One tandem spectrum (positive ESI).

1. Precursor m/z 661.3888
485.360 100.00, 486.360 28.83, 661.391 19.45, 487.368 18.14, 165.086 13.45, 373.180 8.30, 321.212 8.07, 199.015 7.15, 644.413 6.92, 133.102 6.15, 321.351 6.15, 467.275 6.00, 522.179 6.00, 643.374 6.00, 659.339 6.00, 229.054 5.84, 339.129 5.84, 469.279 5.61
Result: Ion formula probably C35H58NaO10+. This scan alone may not settle the call. (p = 0.76). Observed at 8.4 min.
Fragment ions: m/z 661.391 precursor; m/z 469.279 C25H41O8+; m/z 467.275 C27H40NaO5+; m/z 339.129 C13H23O10+; m/z 321.351 C23H45+; m/z 229.054 C6H13O9+

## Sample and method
Listed for the study as a whole: Homo sapiens, Rattus norvegicus
Instrument: maXis
Preparation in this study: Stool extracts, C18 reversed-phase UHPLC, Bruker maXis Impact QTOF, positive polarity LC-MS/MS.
Material: stool
Method: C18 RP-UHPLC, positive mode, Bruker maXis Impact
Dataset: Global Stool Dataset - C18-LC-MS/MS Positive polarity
